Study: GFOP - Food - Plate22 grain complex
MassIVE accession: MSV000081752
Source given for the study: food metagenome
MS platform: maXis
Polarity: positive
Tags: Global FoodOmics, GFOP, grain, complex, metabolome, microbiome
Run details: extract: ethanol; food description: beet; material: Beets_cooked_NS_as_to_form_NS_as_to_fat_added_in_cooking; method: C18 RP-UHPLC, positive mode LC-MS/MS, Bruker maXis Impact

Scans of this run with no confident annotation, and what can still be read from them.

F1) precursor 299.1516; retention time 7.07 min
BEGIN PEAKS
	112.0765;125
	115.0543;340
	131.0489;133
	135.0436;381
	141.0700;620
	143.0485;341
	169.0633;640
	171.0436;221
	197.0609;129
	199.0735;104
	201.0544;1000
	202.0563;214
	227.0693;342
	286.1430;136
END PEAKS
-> Low-mass fragments fit 141.0700 C11H9+, 115.0543 C9H7+.

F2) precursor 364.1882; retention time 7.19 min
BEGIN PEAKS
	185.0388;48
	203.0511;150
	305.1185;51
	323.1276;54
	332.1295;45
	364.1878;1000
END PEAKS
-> The ion is C21H27NNaO3+. Another ion of the same compound would help confirm this.

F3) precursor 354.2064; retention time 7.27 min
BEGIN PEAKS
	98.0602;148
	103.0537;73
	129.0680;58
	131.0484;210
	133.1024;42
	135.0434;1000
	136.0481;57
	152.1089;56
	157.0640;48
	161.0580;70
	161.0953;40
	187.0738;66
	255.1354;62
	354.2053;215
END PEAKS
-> Low-mass fragments fit 103.0537 C8H7+, 98.0602 C5H8NO+.

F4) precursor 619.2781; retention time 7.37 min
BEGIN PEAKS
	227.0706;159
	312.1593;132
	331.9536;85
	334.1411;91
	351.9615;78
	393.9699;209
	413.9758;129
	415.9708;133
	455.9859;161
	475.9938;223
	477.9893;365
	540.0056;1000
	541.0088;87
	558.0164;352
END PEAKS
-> The ion is C36H40N2NaO6+. Another ion of the same compound would help confirm this. Some main peaks are unassigned, so the spectrum may be mixed.

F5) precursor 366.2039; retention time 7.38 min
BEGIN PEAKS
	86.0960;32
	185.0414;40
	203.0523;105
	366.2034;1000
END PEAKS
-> The ion is C21H29NNaO3+. Another ion of the same compound would help confirm this.

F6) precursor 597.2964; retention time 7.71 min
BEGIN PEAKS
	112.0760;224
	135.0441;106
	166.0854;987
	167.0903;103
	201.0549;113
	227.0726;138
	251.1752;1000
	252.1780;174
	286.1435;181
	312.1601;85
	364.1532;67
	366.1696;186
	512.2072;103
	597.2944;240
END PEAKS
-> Ion C36H41N2O6+, likely [M+H]+ of C36H40N2O6; structure open.
Annotated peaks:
- 597.2944 C36H41N2O6+ (precursor)
- 512.2072 C31H30NO6+
- 366.1696 C22H24NO4+
- 364.1532 C22H22NO4+
- 312.1601 C19H22NO3+
- 286.1435 C17H20NO3+
- 251.1752 C14H23N2O2+
- 227.0726 C17H9N+•
- 201.0549 C12H9O3+
- 166.0854 C9H12NO2+
- 135.0441 C8H7O2+
- 112.0760 C6H10NO+
Chance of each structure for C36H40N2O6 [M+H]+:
- O=C(C1C(C=CC=Cc2ccc3c(c2)OCO3)C(C=Cc2ccc3c(c2)OCO3)C1C(=O)N1CCCCC1)N1CCCCC1: 0.30
- other: 0.70

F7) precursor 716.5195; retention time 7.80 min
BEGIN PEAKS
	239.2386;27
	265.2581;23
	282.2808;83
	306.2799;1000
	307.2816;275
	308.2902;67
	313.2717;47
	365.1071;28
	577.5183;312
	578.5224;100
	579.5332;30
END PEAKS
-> Ion C39H75NO8P+, likely [M+H]+ of C39H74NO8P; structure open. Class: Glycerophospholipids.
Annotated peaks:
- 577.5183 C37H69O4+
- 306.2799 C20H36NO+
Chance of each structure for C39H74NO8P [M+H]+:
- LNAPE 16:0/N-18:2, CCCCCC=CCC=CCCCCCCCC(=O)NCCOP(=O)(O)OCC(O)COC(=O)CCCCCCCCCCCCCCC: 0.30
- CCCCCC=CCC=CCCCCCCCC(=O)NCCOP(=O)(O)OCC(COCCCCCCCCCCCCCC)OC(C)=O: 0.08
- CCCCCC=CCC=CCCCCCCCC(=O)NCCOP(=O)(O)OCC(COCCCCCCCCCCC(C)C)OC(=O)CC: 0.04
- other: 0.58

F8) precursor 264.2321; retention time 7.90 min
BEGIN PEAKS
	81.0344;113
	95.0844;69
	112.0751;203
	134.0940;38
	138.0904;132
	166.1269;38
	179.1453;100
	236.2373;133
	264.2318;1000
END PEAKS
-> Formula candidates: C17H30NO+ (47% of fragment height). Top candidate: [M+H]+ of C17H29NO. Assuming C17H30NO+: fragment formulas: 236.2373 C16H30N+, 138.0904 C8H12NO+, 112.0751 C6H10NO+. Precursor loses CO to 236.2373.

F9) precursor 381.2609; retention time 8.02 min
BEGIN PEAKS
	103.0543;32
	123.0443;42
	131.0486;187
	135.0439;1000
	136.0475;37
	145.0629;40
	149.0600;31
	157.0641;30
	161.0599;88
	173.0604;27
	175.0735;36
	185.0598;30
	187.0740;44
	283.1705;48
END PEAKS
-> Formula candidates: C20H38NaO5+ (73% of fragment height).

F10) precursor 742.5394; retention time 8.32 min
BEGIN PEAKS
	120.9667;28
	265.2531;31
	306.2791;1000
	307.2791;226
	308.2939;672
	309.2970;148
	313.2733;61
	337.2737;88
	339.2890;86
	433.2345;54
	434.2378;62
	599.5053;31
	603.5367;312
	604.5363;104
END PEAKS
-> Tentative composition C41H77NO8P+.
Annotated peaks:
- 433.2345 C21H38O7P+
- 339.2890 C21H39O3+
- 337.2737 C21H37O3+
- 313.2733 C19H37O3+
- 308.2939 C20H38NO+
- 306.2791 C20H36NO+
Chance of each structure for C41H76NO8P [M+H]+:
- LNAPE 18:1/N-18:2, CCCCCC=CCC=CCCCCCCCC(=O)NCCOP(=O)(O)OCC(O)COC(=O)CCCCCCCC=CCCCCCCCC: 0.30
- other: 0.70

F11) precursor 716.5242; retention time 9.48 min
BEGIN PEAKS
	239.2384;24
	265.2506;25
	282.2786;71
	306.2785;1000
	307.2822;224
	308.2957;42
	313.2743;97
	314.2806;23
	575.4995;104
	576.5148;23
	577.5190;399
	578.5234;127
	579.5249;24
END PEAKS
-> Ion C39H75NO8P+, likely [M+H]+ of C39H74NO8P; structure open.
Annotated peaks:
- 577.5190 C37H69O4+
- 313.2743 C19H37O3+
- 308.2957 C20H38NO+
- 306.2785 C20H36NO+
- 282.2786 C18H36NO+
Chance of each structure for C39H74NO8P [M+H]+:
- LNAPE 16:0/N-18:2, CCCCCC=CCC=CCCCCCCCC(=O)NCCOP(=O)(O)OCC(O)COC(=O)CCCCCCCCCCCCCCC: 0.30
- CCCCCC=CCC=CCCCCCCCC(=O)NCCOP(=O)(O)OCC(COCCCCCCCCCCCCCC)OC(C)=O: 0.08
- CCCCCC=CCC=CCCCCCCCC(=O)NCCOP(=O)(O)OCC(COCCCCCCCCCCC(C)C)OC(=O)CC: 0.04
- other: 0.58

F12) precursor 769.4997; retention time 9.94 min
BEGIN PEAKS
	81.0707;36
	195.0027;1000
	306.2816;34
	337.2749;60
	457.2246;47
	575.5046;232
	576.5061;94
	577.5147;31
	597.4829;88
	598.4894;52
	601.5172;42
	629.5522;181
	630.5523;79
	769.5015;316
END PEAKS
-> Ion C40H75NaO10P+, likely [M+Na]+ of C40H75O10P; structure open. Class: Glycerophospholipids.
Annotated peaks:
- 769.5015 C40H75NaO10P+ (precursor)
- 575.5046 C37H67O4+
- 195.0027 C3H9NaO6P+

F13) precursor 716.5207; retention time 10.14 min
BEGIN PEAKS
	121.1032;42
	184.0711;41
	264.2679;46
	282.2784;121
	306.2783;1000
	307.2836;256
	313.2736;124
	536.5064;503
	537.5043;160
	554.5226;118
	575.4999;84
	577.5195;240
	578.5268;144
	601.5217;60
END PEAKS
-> Ion C39H75NO8P+, likely [M+H]+ of C39H74NO8P; structure open.
Annotated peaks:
- 577.5195 C37H69O4+
- 575.4999 C37H67O4+
- 537.5043 C38H65O+
- 313.2736 C19H37O3+
- 306.2783 C20H36NO+
- 282.2784 C18H36NO+
- 264.2679 C18H34N+
Chance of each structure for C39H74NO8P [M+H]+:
- LNAPE 16:0/N-18:2, CCCCCC=CCC=CCCCCCCCC(=O)NCCOP(=O)(O)OCC(O)COC(=O)CCCCCCCCCCCCCCC: 0.30
- CCCCCC=CCC=CCCCCCCCC(=O)NCCOP(=O)(O)OCC(COCCCCCCCCCCCCCC)OC(C)=O: 0.08
- CCCCCC=CCC=CCCCCCCCC(=O)NCCOP(=O)(O)OCC(COCCCCCCCCCCC(C)C)OC(=O)CC: 0.04
- other: 0.58

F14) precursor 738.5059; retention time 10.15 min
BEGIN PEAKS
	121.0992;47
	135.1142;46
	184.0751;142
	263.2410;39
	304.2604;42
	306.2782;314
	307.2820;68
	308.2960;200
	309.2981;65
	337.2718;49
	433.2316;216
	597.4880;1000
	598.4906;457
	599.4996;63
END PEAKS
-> The ion is C39H74NNaO8P+. Another ion of the same compound would help confirm this.
Annotated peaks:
- 599.4996 C37H68NaO4+
- 433.2316 C19H39NaO7P+
- 306.2782 C20H36NO+
- 304.2604 C18H35NNaO+
- 184.0751 C12H10NO+

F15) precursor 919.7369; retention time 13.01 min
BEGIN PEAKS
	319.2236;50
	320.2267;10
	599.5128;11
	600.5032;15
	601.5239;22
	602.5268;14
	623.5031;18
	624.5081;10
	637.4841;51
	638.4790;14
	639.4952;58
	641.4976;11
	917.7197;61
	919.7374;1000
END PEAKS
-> Tentative composition C57H100NaO7+.
Annotated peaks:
- 919.7374 C57H100NaO7+ (precursor)
- 637.4841 C41H65O5+
- 623.5031 C41H67O4+
- 602.5268 C39H70O4+•
- 599.5128 C41H68NaO+
- 319.2236 C18H32NaO3+
